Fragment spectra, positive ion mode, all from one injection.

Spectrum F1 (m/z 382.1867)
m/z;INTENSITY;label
84.0815;100;C5H10N+
85.0849;5;
107.0498;14;C7H7O+
137.0603;6;C8H9O2+
144.1025;10;C7H14NO2+
203.1797;7;C15H23+
221.0814;5;C12H13O4+
288.1447;4;
382.1884;55;C19H28NO7+ (precursor)
What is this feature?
Tentative composition C19H28NO7+. Eluted at 7.8 min.

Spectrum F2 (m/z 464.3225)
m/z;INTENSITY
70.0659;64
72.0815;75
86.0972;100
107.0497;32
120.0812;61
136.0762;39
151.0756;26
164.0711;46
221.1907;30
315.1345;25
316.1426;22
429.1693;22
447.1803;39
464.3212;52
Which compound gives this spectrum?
Candidate ion formulas, none certain: C23H46NO8+ 0.58. Under C23H46NO8+: fragment formulas: 221.1907 C15H25O+, 164.0711 C9H10NO2+, 151.0756 C9H11O2+, 107.0497 C7H7O+. Eluted at 7.8 min.

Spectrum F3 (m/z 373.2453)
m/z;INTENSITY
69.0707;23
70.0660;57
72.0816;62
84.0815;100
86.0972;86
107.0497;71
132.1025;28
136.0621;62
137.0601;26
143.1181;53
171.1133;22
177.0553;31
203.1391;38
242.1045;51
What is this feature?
Low-mass fragments fit 171.1133 C8H15N2O2+, 136.0621 C5H6N5+, 132.1025 C6H14NO2+, 107.0497 C7H7O+, 86.0972 C5H12N+, 84.0815 C5H10N+, 72.0816 C4H10N+, 70.0660 C4H8N+, 69.0707 C5H9+. Candidate ion formulas, none certain: C17H33N4O5+ 0.11. Eluted at 7.8 min.

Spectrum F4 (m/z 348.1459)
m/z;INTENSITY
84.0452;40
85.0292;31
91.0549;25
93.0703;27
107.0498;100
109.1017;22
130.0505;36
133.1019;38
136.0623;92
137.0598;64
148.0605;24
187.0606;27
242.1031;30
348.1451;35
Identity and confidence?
Low-mass fragments fit 136.0623 C5H6N5+, 133.1019 C10H13+, 130.0505 C5H8NO3+, 109.1017 C8H13+, 107.0498 C7H7O+, 93.0703 C7H9+, 91.0549 C7H7+, 85.0292 C4H5O2+, 84.0452 C4H6NO+. Eluted at 7.8 min.

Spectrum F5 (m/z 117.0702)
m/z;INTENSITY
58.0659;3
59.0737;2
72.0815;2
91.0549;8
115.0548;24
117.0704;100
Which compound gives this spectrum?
The ion is C9H9+. Eluted at 7.8 min.

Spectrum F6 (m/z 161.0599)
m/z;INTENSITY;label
60.0453;8;
86.0243;6;
91.0549;20;C7H7+ loss of C3H2O2
98.0608;6;
105.0705;14;C8H9+ loss of C2O2
115.0547;35;C9H7+ loss of CH2O2
116.0713;6;
117.0704;100;C9H9+ loss of CO2
118.0738;14;
133.0652;63;C9H9O+ loss of CO
134.0687;10;
143.0495;23;C10H7O+ loss of H2O
144.0659;15;
161.0600;45;C10H9O2+ (precursor)
Identity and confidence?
Likely formula C10H8O2 ([M+H]+, ion C10H9O2+). Eluted at 7.9 min.

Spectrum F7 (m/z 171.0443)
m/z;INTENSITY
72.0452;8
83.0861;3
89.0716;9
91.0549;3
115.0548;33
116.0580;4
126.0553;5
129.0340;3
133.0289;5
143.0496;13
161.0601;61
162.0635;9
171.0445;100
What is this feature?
The ion is C11H7O2+. Eluted at 7.9 min.

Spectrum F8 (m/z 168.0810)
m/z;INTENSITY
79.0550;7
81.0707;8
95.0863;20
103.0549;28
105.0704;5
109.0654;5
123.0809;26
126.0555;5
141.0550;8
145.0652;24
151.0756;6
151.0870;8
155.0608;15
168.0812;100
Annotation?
Low-mass fragments fit 79.0550 C6H7+. Eluted at 7.9 min.

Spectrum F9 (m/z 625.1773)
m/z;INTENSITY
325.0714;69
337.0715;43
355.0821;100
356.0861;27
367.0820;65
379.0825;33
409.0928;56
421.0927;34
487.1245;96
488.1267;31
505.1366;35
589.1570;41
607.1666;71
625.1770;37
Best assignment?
The ion is C28H33O16+. Eluted at 7.9 min.

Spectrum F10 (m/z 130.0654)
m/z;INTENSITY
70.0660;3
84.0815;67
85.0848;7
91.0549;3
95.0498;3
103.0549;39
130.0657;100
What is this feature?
Tentative composition C9H8N+. This spectrum alone may not be enough to confirm it. Eluted at 7.9 min.

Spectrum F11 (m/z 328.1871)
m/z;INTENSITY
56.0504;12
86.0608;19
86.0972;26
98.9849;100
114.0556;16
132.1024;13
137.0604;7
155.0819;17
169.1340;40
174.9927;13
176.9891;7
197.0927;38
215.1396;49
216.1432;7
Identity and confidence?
Low-mass fragments fit 169.1340 C9H17N2O+, 155.0819 C7H11N2O2+, 137.0604 C8H9O2+, 132.1024 C6H14NO2+, 114.0556 C5H8NO2+, 86.0972 C5H12N+, 86.0608 C4H8NO+. Eluted at 7.9 min.

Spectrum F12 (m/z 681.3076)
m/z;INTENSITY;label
179.0797;4;C7H12N2NaO2+
225.0853;9;C8H14N2NaO4+
278.1482;17;
306.1441;3;C13H21N3NaO4+
324.1533;9;C10H22N5O7+
407.1912;30;
408.1959;5;
435.1862;12;
453.1967;21;
454.1993;5;
506.2608;9;
552.2653;13;C23H39N5NaO9+
553.2682;4;
681.3090;100;C28H46N6NaO12+ (precursor)
Identity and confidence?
Likely formula C28H46N6O12 ([M+Na]+, ion C28H46N6NaO12+). Eluted at 7.9 min.

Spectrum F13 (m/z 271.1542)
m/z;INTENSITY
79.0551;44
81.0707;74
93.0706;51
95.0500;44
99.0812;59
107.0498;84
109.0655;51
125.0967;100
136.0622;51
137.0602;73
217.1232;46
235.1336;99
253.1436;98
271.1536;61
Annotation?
Mass differences fit H2O to 253.1436, 2 H2O to 235.1336, 3 H2O to 217.1232, C6H10O4 to 125.0967. Low-mass fragments fit 125.0967 C8H13O+, 109.0655 C7H9O+, 107.0498 C7H7O+, 99.0812 C6H11O+, 95.0500 C6H7O+, 93.0706 C7H9+, 81.0707 C6H9+, 79.0551 C6H7+. Eluted at 7.9 min.

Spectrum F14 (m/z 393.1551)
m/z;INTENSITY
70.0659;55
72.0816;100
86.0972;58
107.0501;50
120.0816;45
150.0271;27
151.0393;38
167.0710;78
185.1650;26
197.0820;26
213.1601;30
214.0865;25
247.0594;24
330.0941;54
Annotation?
Low-mass fragments fit 151.0393 C8H7O3+, 120.0816 C8H10N+, 107.0501 C7H7O+, 86.0972 C5H12N+, 72.0816 C4H10N+, 70.0659 C4H8N+. Eluted at 7.9 min.

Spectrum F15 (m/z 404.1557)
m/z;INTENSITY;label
85.0292;6;C4H5O2+
91.0549;57;C7H7+
97.0289;6;C5H5O2+
117.0702;20;C9H9+
136.0622;100;
137.0601;20;C8H9O2+
145.0652;49;C10H9O+
161.0603;6;C10H9O2+
179.0707;57;C10H11O3+
189.0551;41;C11H9O3+
207.0659;18;C11H11O4+
225.0762;31;C11H13O5+
272.1156;30;
404.1584;49;C17H26NO10+ (precursor)
Which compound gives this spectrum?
Tentative composition C17H26NO10+. Eluted at 7.9 min.

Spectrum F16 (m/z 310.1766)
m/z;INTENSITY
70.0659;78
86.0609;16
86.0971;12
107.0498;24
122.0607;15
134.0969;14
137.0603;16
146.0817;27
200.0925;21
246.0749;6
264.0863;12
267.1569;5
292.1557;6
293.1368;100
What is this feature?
Low-mass fragments fit 146.0817 C6H12NO3+, 134.0969 C9H12N+, 122.0607 C7H8NO+, 107.0498 C7H7O+, 86.0971 C5H12N+, 86.0609 C4H8NO+, 70.0659 C4H8N+. Eluted at 7.9 min.

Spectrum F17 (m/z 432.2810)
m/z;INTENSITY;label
87.0449;6;C4H7O2+
89.0604;100;C4H9O2+ (*CCOCCO)
90.0638;6;
133.0864;45;C6H13O3+ (*CCOCCOCCO)
177.1125;14;C8H17O4+ (*CCOCCOCCOCCO)
415.2546;72;
416.2585;18;
432.2825;12;C18H42NO10+ (precursor)
What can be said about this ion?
Likely Nonaethylene glycol, OCCOCCOCCOCCOCCOCCOCCOCCOCCO (C18H38O10, [M+NH4]+). Eluted at 7.9 min.
Candidates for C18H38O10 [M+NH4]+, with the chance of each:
0.86 Nonaethylene glycol, OCCOCCOCCOCCOCCOCCOCCOCCOCCO
0.14 other

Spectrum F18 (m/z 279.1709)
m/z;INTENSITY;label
57.0708;11;C4H9+
86.0972;8;C5H12N+
91.0549;7;C7H7+
120.0813;49;C8H10N+
121.0654;17;C8H9O+
145.0288;40;C9H5O2+
148.0758;7;C9H10NO+
149.0238;100;C8H5O3+
150.0272;11;
177.0552;92;C10H9O3+
233.1658;8;C14H21N2O+ loss of CH2O2
238.1080;10;
251.1758;8;C14H23N2O2+ loss of CO
279.1696;12;C15H23N2O3+ (precursor)
Annotation?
Likely formula C15H22N2O3 ([M+H]+, ion C15H23N2O3+). A better scan would help confirm this. Eluted at 8.0 min.
Candidates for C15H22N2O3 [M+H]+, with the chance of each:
0.13 H-Leu-Phe-OH, CC(C)CC(N)C(=O)NC(Cc1ccccc1)C(=O)O
0.87 other

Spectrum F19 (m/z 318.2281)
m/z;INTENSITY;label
69.0706;54;C5H9+
73.0655;18;C4H9O+
84.0815;20;C5H10N+
107.0496;36;C7H7O+
112.0761;20;C6H10NO+
121.0655;35;C8H9O+
129.0912;46;C7H13O2+
139.0758;32;C8H11O2+
157.0865;100;C8H13O3+
188.0712;18;
228.0781;34;
228.1022;60;
257.1648;42;
301.1196;19;
Which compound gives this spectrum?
Tentative composition C16H32NO5+. Eluted at 8.0 min.

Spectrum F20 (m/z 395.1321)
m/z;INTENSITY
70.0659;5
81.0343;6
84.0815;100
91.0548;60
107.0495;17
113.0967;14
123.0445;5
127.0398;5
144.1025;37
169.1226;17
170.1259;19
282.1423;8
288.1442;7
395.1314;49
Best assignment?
Low-mass fragments fit 144.1025 C7H14NO2+, 127.0398 C6H7O3+, 123.0445 C7H7O2+, 113.0967 C7H13O+, 107.0495 C7H7O+, 91.0548 C7H7+, 84.0815 C5H10N+, 81.0343 C5H5O+, 70.0659 C4H8N+. Eluted at 8.0 min.

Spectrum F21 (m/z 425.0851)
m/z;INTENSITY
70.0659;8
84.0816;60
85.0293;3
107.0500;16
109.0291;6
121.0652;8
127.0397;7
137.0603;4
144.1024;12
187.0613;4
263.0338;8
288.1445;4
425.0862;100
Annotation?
Mass differences fit C6H10O5 to 263.0338. Low-mass fragments fit 144.1024 C7H14NO2+, 127.0397 C6H7O3+, 121.0652 C8H9O+, 109.0291 C6H5O2+, 107.0500 C7H7O+, 84.0816 C5H10N+, 70.0659 C4H8N+. Eluted at 8.0 min.

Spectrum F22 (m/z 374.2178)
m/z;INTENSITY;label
69.0707;22;C5H9+
84.0815;100;C5H10N+
85.0848;6;
144.1023;18;C7H14NO2+
243.0883;6;C11H15O6+
288.1444;5;
306.1554;13;
374.2186;56;C18H32NO7+ (precursor)
What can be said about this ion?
Tentative composition C18H32NO7+. Eluted at 8.0 min.

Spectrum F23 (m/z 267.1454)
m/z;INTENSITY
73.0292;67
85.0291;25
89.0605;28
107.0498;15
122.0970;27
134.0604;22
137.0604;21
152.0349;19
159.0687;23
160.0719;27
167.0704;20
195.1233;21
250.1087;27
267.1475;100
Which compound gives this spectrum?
Low-mass fragments fit 134.0604 C8H8NO+, 122.0970 C8H12N+, 89.0605 C4H9O2+, 73.0292 C3H5O2+. Eluted at 8.0 min.

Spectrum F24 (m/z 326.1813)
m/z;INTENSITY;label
69.0343;8;C4H5O+
83.0863;14;C6H11+
85.0292;58;C4H5O2+
97.0292;15;C5H5O2+
98.9849;100;
101.0967;13;C6H13O+
107.0499;5;C7H7O+
116.9954;5;
127.0395;20;C6H7O3+
145.0500;32;C6H9O4+
147.1021;6;C7H15O3+
163.0607;6;C6H11O5+
174.9926;18;
251.0011;12;
Identity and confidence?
Likely formula C13H24O8 ([M+NH4]+, ion C13H28NO8+). Eluted at 8.0 min.

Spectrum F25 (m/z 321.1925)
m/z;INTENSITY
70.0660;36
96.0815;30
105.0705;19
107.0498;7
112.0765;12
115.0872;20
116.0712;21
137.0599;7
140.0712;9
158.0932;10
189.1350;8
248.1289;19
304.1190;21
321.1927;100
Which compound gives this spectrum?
Low-mass fragments fit 158.0932 C6H12N3O2+, 140.0712 C7H10NO2+, 116.0712 C5H10NO2+, 115.0872 C5H11N2O+, 112.0765 C6H10NO+, 107.0498 C7H7O+, 105.0705 C8H9+, 96.0815 C6H10N+, 70.0660 C4H8N+. Candidate ion formulas, none certain: C16H25N4O3+ 0.43. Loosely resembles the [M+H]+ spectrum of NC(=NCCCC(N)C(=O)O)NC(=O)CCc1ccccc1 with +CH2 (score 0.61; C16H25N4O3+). Eluted at 8.0 min.

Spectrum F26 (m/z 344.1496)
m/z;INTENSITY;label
86.0970;10;C5H12N+
89.0605;83;
107.0498;100;C7H7O+
133.0868;37;
137.0602;31;C8H9O2+
149.0600;20;C9H9O2+
167.0708;34;C9H11O3+
182.1178;17;C10H16NO2+
220.0978;44;C12H14NO3+
238.1079;21;C12H16NO4+
258.0405;14;C13H8NO5+ loss of C6H14
299.0906;9;
327.2019;71;
344.1447;46;
Identity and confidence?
Tentative composition C19H22NO5+. Eluted at 8.0 min.

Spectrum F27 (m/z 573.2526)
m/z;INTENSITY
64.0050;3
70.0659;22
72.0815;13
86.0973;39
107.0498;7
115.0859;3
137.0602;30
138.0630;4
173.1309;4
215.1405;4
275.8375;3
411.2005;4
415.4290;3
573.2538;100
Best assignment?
Low-mass fragments fit 107.0498 C7H7O+, 86.0973 C5H12N+, 72.0815 C4H10N+, 70.0659 C4H8N+. Eluted at 8.0 min.

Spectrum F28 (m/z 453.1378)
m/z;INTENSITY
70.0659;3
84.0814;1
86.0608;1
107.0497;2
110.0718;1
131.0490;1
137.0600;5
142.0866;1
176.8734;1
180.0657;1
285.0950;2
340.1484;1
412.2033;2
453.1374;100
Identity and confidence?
Low-mass fragments fit 142.0866 C7H12NO2+, 110.0718 C5H8N3+, 107.0497 C7H7O+, 86.0608 C4H8NO+, 84.0814 C5H10N+, 70.0659 C4H8N+. Eluted at 8.1 min.

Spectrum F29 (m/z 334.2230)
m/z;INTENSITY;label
70.0658;34;C4H8N+
81.0706;31;C6H9+
84.0816;63;C5H10N+
86.0971;28;C5H12N+
95.0861;25;C7H11+
107.0499;52;C7H7O+
137.0600;35;C8H9O2+
229.1553;27;
253.1444;19;C14H21O4+ loss of C2H11NO2
271.1552;56;C14H23O5+ loss of C2H9NO
281.2115;23;
289.1182;27;
316.2472;20;
317.1145;100;
Best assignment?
Tentative composition C16H32NO6+. A better scan would help confirm this. Eluted at 8.1 min.

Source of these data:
Organism or sample type: Cyrtopodium glutiniferum
Acquired on: Q Exactive Plus
Study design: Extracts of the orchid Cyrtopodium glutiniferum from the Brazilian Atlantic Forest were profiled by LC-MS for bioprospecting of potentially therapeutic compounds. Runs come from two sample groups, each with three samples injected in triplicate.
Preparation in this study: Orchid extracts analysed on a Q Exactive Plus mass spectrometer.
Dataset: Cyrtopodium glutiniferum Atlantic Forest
